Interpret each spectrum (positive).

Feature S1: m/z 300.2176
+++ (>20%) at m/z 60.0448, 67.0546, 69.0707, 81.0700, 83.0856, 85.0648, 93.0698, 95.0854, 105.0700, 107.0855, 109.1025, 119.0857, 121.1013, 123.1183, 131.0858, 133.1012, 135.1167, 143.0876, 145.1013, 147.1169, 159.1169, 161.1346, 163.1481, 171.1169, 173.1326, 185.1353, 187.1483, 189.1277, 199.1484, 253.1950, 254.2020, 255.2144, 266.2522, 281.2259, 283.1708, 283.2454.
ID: Ion formula C16H30NO4+; adduct and structure open. A better scan would help confirm this. Observed at 4.2 min.
Annotated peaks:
  199.1484 C15H19+
  189.1277 C13H17O+
  187.1483 C14H19+
  173.1326 C13H17+
  171.1169 C13H15+
  163.1481 C12H19+
  159.1169 C12H15+
  147.1169 C11H15+
  145.1013 C11H13+
  135.1167 C10H15+
  133.1012 C10H13+
  131.0858 C10H11+
  121.1013 C9H13+
  119.0857 C9H11+
  109.1025 C8H13+
  107.0855 C8H11+
  105.0700 C8H9+
  95.0854 C7H11+
  93.0698 C7H9+
  85.0648 C5H9O+
  83.0856 C6H11+
  81.0700 C6H9+
  69.0707 C5H9+
  67.0546 C5H7+

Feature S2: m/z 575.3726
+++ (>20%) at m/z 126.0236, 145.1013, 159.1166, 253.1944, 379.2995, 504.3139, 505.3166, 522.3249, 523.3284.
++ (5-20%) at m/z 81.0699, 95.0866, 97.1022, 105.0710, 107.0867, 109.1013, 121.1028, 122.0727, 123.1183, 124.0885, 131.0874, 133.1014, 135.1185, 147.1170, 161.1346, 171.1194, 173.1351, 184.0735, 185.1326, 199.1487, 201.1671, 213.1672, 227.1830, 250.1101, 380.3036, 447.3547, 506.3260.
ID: [M+NH4]+ of C29H51NO7S; a weak lead is CC(CCCC(C)C1CCC2C3C(O)CC4CC(O)CCC4(C)C3CC(O)C12C)C(=O)NCCS(=O)(=O)O or something close to it. Class: Steroids and steroid derivatives. Observed at 4.2 min.
Annotated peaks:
  522.3249 C29H48NO5S+ loss of 2 H2O + NH3
  504.3139 C29H46NO4S+ loss of H9NO3
  253.1944 C19H25+
  250.1101 C10H20NO4S+
  227.1830 C14H27S+
  213.1672 C13H25S+
  201.1671 C12H25S+
  199.1487 C15H19+
  185.1326 C14H17+
  173.1351 C10H21S+
  171.1194 C10H19S+
  161.1346 C9H21S+
  159.1166 C12H15+
  147.1170 C11H15+
  145.1013 C11H13+
  133.1014 C10H13+
  109.1013 C8H13+
  107.0867 C8H11+
  105.0710 C8H9+
  97.1022 C7H13+
  95.0866 C7H11+
  81.0699 C6H9+
Candidates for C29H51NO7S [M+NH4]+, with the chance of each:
  CC(CCCC(C)C1CCC2C3C(O)CC4CC(O)CCC4(C)C3CC(O)C12C)C(=O)NCCS(=O)(=O)O 0.27
  CC(CCCC(C)C1CCC2C3C(O)CC4CC(O)CC(O)C4(C)C3CCC12C)C(=O)NCCS(=O)(=O)O 0.03
  other 0.70

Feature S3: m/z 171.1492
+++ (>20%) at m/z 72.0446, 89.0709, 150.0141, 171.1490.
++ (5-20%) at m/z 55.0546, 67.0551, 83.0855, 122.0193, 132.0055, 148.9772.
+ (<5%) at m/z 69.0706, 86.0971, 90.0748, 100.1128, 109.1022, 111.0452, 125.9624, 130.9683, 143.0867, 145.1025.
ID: [M+H]+ of C9H18N2O; best candidate, uncertain: 3-Cyclohexyl-1,1-dimethylurea, CN(C)C(=O)NC1CCCCC1. Class: Organic carbonic acids and derivatives. Observed at 4.2 min.
Annotated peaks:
  171.1490 C9H19N2O+ (precursor)
  109.1022 C8H13+ loss of CH6N2O
  89.0709 C3H9N2O+ loss of C6H10
  86.0971 C5H12N+ loss of C4H7NO
  83.0855 C6H11+ loss of C3H8N2O
  72.0446 C3H6NO+ loss of C6H13N
  67.0551 C5H7+
  55.0546 C4H7+
Candidates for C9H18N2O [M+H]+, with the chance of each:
  3-Cyclohexyl-1,1-dimethylurea, CN(C)C(=O)NC1CCCCC1 0.62
  other 0.38

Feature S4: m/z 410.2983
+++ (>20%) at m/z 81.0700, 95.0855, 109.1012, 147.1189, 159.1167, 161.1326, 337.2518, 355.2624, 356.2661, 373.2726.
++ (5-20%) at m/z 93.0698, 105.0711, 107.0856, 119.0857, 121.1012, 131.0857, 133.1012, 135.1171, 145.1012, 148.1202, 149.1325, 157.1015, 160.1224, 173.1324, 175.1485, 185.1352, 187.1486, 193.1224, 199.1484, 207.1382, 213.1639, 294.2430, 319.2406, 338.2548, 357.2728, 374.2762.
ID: Likely Muricholic acid, CC(CCC(=O)O)C1CCC2C3C(O)C(O)C4CC(O)CCC4(C)C3CCC12C or a close isomer (C24H40O5, [M+H]+). The selected precursor is its M+1 isotope peak. Observed at 4.2 min.

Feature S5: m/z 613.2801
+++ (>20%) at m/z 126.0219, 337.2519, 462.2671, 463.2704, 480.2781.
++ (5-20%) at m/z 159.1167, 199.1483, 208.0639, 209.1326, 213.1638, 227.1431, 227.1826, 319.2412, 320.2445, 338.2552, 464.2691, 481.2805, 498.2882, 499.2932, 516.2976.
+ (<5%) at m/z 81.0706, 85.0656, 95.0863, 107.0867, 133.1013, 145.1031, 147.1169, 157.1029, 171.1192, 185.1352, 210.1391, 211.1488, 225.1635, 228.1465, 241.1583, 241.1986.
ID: [M+NH4]+ of C26H45NO10S2; a weak lead is 3-Sulfocholyltaurine, CC(CCC(=O)NCCS(=O)(=O)O)C1CCC2C3C(O)CC4CC(OS(=O)(=O)O)CCC4(C)C3CC(O)C12C or something close to it. Class: Steroids and steroid derivatives. Observed at 4.2 min.
Annotated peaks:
  516.2976 C26H46NO7S+ loss of H3NO3S
  498.2882 C23H48NO6S2+
  241.1986 C15H29S+
  227.1826 C14H27S+
  227.1431 C16H19O+
  213.1638 C16H21+
  208.0639 C7H14NO4S+
  199.1483 C15H19+
  159.1167 C12H15+
  126.0219 C2H8NO3S+
Candidates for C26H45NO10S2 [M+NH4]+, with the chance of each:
  3-Sulfocholyltaurine, CC(CCC(=O)NCCS(=O)(=O)O)C1CCC2C3C(O)CC4CC(OS(=O)(=O)O)CCC4(C)C3CC(O)C12C 0.28
  CC(CCC(=O)NCCS(=O)(=O)O)C1CCC2C3C(OS(=O)(=O)O)CC4CC(O)CCC4(C)C3CC(O)C12C 0.14
  CC(CCC(=O)NCCS(=O)(=O)O)C1CCC2C3C(O)CC4CC(O)CCC4(C)C3CC(OS(=O)(=O)O)C12C (in silico) 0.03
  other 0.55

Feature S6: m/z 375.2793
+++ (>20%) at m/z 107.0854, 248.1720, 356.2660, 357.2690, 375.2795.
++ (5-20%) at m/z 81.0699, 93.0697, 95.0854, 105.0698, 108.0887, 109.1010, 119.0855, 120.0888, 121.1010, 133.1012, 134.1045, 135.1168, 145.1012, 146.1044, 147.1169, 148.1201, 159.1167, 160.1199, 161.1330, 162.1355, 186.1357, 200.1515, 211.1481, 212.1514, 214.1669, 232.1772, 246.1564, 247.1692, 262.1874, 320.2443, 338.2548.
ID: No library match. No confident formula. Low-mass fragments fit 161.1330 C12H17+, 159.1167 C12H15+, 147.1169 C11H15+, 145.1012 C11H13+, 135.1168 C10H15+, 133.1012 C10H13+, 121.1010 C9H13+, 119.0855 C9H11+, 109.1010 C8H13+, 107.0854 C8H11+, 105.0698 C8H9+, 95.0854 C7H11+, 93.0697 C7H9+, 81.0699 C6H9+. Observed at 4.3 min.

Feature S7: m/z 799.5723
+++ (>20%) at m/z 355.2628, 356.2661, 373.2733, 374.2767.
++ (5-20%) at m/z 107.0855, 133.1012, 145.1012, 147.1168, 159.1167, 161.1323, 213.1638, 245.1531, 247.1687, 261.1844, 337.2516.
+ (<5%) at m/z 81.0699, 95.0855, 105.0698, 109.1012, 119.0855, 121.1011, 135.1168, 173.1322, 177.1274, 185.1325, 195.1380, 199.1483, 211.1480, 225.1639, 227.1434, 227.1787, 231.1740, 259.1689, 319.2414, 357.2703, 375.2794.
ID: Best ion formula, uncertain: C48H79O9+. This ion alone may not settle the call. Observed at 4.4 min.
Annotated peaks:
  373.2733 C24H37O3+
  355.2628 C24H35O2+
  337.2516 C24H33O+
  319.2414 C24H31+
  261.1844 C17H25O2+
  259.1689 C17H23O2+
  247.1687 C16H23O2+
  245.1531 C16H21O2+
  231.1740 C16H23O+
  213.1638 C16H21+
  211.1480 C16H19+
  199.1483 C15H19+
  161.1323 C12H17+
  159.1167 C12H15+
  147.1168 C11H15+
  145.1012 C11H13+
  133.1012 C10H13+
  119.0855 C9H11+
  107.0855 C8H11+

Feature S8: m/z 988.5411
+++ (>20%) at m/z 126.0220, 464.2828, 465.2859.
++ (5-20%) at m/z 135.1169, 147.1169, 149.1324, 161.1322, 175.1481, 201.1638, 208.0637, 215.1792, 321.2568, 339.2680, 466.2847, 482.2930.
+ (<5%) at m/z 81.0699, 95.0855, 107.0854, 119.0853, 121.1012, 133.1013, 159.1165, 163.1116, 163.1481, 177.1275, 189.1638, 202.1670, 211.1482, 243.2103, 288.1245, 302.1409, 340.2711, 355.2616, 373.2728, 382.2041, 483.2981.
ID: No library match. No confident formula. Low-mass fragments fit 161.1322 C12H17+, 149.1324 C11H17+, 147.1169 C11H15+, 135.1169 C10H15+. Observed at 4.2 min.

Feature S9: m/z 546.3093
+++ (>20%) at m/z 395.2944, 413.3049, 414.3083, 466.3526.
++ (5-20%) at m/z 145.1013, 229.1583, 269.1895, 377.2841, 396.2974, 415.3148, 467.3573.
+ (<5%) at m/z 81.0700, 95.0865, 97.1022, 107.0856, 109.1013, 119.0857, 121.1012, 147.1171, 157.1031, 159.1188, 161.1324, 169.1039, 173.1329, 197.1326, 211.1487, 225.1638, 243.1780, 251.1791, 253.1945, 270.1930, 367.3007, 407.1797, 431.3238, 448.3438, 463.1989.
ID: Ion formula C27H48NO8S+; adduct and structure open. Observed at 4.4 min.

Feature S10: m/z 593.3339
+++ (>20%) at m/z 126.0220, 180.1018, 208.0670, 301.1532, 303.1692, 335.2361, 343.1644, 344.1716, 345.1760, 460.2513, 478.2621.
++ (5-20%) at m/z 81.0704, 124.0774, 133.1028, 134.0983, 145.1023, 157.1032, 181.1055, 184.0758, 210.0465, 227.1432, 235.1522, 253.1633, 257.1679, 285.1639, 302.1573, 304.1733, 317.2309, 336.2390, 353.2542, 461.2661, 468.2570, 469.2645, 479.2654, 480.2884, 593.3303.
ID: [M+H]+ of C33H44N4O6; best candidate, uncertain: Urobilinogen, CCC1=C(C)C(Cc2[nH]c(Cc3[nH]c(CC4NC(=O)C(C)=C4CC)c(C)c3CCC(=O)O)c(CCC(=O)O)c2C)NC1=O. A better scan would help confirm this. Observed at 4.2 min.
Annotated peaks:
  593.3303 C33H45N4O6+ (precursor)
  468.2570 C31H34NO3+
  353.2542 C18H33N4O3+
  343.1644 C19H23N2O4+
  335.2361 C24H31O+
  303.1692 C17H23N2O3+
  301.1532 C17H21N2O3+
  285.1639 C22H21+
  227.1432 C16H19O+
  184.0758 C12H10NO+
  180.1018 C10H14NO2+
  145.1023 C11H13+
  81.0704 C6H9+
Candidates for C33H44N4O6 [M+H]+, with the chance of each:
  Urobilinogen, CCC1=C(C)C(Cc2[nH]c(Cc3[nH]c(CC4NC(=O)C(C)=C4CC)c(C)c3CCC(=O)O)c(CCC(=O)O)c2C)NC1=O 0.53
  CCC=C(C)C(Cc1[nH]c(C=C2N=C(CC3NC(=O)C(C)=C3CC)C(C)=C2CCC(=O)O)c(CCC(=O)O)c1C)NC=O 0.04
  other 0.43

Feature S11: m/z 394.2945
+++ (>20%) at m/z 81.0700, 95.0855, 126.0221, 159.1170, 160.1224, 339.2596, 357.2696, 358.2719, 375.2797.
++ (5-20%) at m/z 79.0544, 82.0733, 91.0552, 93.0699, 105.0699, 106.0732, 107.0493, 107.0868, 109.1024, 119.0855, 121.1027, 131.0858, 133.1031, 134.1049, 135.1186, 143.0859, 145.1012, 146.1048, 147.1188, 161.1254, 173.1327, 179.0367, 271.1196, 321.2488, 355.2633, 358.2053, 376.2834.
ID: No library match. No confident formula. Low-mass fragments fit 173.1327 C13H17+, 159.1170 C12H15+, 145.1012 C11H13+, 143.0859 C11H11+, 131.0858 C10H11+, 119.0855 C9H11+, 109.1024 C8H13+, 107.0868 C8H11+, 105.0699 C8H9+, 95.0855 C7H11+, 93.0699 C7H9+, 91.0552 C7H7+, 81.0700 C6H9+, 79.0544 C6H7+. Observed at 4.2 min.

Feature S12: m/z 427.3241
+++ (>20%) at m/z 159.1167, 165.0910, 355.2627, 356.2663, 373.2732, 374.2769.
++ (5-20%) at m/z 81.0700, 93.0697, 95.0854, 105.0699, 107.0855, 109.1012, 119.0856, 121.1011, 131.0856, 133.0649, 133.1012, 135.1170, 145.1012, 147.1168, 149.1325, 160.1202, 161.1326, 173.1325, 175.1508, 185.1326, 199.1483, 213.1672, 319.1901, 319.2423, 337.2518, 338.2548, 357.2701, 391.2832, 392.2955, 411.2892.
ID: Likely cholic acid, CC(CCC(=O)O)C1CCC2C3C(O)CC4CC(O)CCC4(C)C3CC(O)C12C or a close isomer (C24H40O5, [M+NH4]+). The selected precursor is its M+1 isotope peak. Observed at 4.2 min.

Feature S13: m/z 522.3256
+++ (>20%) at m/z 81.0700, 86.0964, 95.0855, 107.0868, 109.1025, 121.1012, 126.0220, 132.1020, 133.1032, 145.1013, 147.1169, 159.1167, 161.1324, 199.1484, 213.1637, 253.1947, 379.2993, 504.3143, 505.3166.
++ (5-20%) at m/z 97.1022, 105.0699, 119.0856, 131.0858, 135.1169, 157.1033, 171.1167, 173.1327, 185.1328, 187.1485, 211.1483, 227.1799, 241.1988, 250.1106, 337.2522, 380.3021, 486.3600.
ID: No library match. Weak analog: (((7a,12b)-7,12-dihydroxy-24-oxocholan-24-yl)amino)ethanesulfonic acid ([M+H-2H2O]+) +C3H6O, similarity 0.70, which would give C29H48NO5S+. Tentative formulas, best first: C29H48NO5S+ 0.80. Assuming C29H48NO5S+: main product ions: 504.3143 C29H46NO4S+, 379.2993 C27H39O+, 337.2522 C24H33O+, 253.1947 C19H25+, 250.1106 C10H20NO4S+, 241.1988 C15H29S+, 227.1799 C17H23+, 213.1637 C16H21+, 211.1483 C16H19+, 199.1484 C15H19+, 187.1485 C14H19+, 185.1328 C14H17+, 173.1327 C13H17+, 171.1167 C13H15+, 161.1324 C12H17+, 159.1167 C12H15+, 157.1033 C9H17S+, 147.1169 C11H15+, 145.1013 C11H13+, 135.1169 C10H15+, 132.1020 C6H14NO2+, 131.0858 C10H11+, 126.0220 C2H8NO3S+, 121.1012 C9H13+, 119.0856 C9H11+, 109.1025 C8H13+, 107.0868 C8H11+, 105.0699 C8H9+, 97.1022 C7H13+, 95.0855 C7H11+, 86.0964 C5H12N+, 81.0700 C6H9+. Precursor loses H2O to 504.3143. Observed at 4.2 min.

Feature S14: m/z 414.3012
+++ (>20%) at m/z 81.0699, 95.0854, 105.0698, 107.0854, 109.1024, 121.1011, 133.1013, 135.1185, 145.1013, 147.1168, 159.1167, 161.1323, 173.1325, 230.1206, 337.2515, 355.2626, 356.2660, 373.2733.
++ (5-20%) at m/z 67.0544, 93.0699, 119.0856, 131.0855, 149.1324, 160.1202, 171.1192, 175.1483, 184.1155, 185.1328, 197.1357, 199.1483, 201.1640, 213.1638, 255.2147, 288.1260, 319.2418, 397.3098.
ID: [M+H-2H2O]+ of C26H43NO5; a weak lead is Glycoursodeoxycholic acid, CC(CCC(=O)NCC(=O)O)C1CCC2C3C(O)CC4CC(O)CCC4(C)C3CCC12C or something close to it. Observed at 4.1 min.
Annotated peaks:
  373.2733 C24H37O3+ loss of C2H3N
  355.2626 C24H35O2+ loss of C2H5NO
  337.2515 C24H33O+ loss of C2H7NO2
  319.2418 C24H31+ loss of C2H9NO3
  213.1638 C16H21+
  201.1640 C15H21+
  199.1483 C15H19+
  185.1328 C14H17+
  175.1483 C13H19+
  173.1325 C13H17+
  161.1323 C12H17+
  159.1167 C12H15+
  149.1324 C11H17+
  147.1168 C11H15+
  145.1013 C11H13+
  133.1013 C10H13+
  131.0855 C10H11+
  121.1011 C9H13+
  119.0856 C9H11+
  109.1024 C8H13+
  107.0854 C8H11+
  105.0698 C8H9+
  95.0854 C7H11+
  93.0699 C7H9+
  81.0699 C6H9+
  67.0544 C5H7+
Candidates, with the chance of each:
  Glycoursodeoxycholic acid, CC(CCC(=O)NCC(=O)O)C1CCC2C3C(O)CC4CC(O)CCC4(C)C3CCC12C as [M+H-2H2O]+ 0.20
  Glycohyodeoxycholic acid, CC(CCC(=O)NCC(=O)O)C1CCC2C3CC(O)C4CC(O)CCC4(C)C3CCC12C as [M+H-2H2O]+ 0.08
  CC(CCC(=O)O)C1CCC2C3C(O)CC4CC(OC(=O)CN)CCC4(C)C3CCC12C as [M+H-2H2O]+ 0.07
  CC(CCC(=O)NCC(=O)O)C1CCC2C3CC=C4CC(O)CCC4(C)C3CCC12C as [M+H-H2O]+ 0.04
  other 0.61

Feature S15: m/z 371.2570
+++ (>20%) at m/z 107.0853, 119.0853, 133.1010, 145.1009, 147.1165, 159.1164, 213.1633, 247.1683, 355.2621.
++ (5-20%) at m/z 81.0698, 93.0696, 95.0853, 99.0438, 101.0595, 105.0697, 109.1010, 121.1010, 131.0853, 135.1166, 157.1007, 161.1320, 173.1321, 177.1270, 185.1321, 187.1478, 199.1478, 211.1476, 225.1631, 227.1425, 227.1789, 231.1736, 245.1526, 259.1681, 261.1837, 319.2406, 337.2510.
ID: Ion formula C24H35O3+; adduct and structure open. Observed at 4.4 min.
Annotated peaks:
  261.1837 C17H25O2+
  259.1681 C17H23O2+
  247.1683 C16H23O2+
  245.1526 C16H21O2+
  231.1736 C16H23O+
  227.1789 C17H23+
  227.1425 C16H19O+
  225.1631 C17H21+
  213.1633 C16H21+
  211.1476 C16H19+
  199.1478 C15H19+
  187.1478 C14H19+
  185.1321 C14H17+
  177.1270 C12H17O+
  173.1321 C13H17+
  161.1320 C12H17+
  159.1164 C12H15+
  157.1007 C12H13+
  147.1165 C11H15+
  145.1009 C11H13+
  135.1166 C10H15+
  133.1010 C10H13+
  131.0853 C10H11+
  121.1010 C9H13+
  119.0853 C9H11+
  109.1010 C8H13+
  107.0853 C8H11+
  105.0697 C8H9+
  101.0595 C5H9O2+
  99.0438 C5H7O2+
  95.0853 C7H11+
  93.0696 C7H9+
  81.0698 C6H9+

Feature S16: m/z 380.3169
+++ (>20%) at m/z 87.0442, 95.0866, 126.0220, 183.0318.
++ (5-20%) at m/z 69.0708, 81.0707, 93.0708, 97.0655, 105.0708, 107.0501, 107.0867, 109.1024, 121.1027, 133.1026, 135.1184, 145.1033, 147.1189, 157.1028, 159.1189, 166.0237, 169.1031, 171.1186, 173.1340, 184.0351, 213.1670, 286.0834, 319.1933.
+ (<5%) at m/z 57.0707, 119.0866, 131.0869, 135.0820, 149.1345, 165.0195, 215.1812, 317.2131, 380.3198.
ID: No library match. No confident formula. Low-mass fragments fit 166.0237 C6H4N3O3+, 109.1024 C8H13+, 107.0867 C8H11+, 107.0501 C7H7O+, 105.0708 C8H9+, 97.0655 C6H9O+, 95.0866 C7H11+, 93.0708 C7H9+, 87.0442 C4H7O2+, 81.0707 C6H9+, 69.0708 C5H9+. Observed at 4.3 min.

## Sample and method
Source: Mus musculus
MS platform: Q-Exactive
Preparation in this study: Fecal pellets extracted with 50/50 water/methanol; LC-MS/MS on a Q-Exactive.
Latitude and longitude as deposited: 32.84 N, 117.26 W
Time: collection 6
Setting: On counter
Medium: high-fat diet
Treatment: room air control
Cage: 4
Genotype: LDLR knockout
Material: feces
Dose: 8 weeks
Extract: 50/50 water/methanol
Study: Mouse Fecal Metabolites
Tags: Mouse, Fecal, Feces
Repository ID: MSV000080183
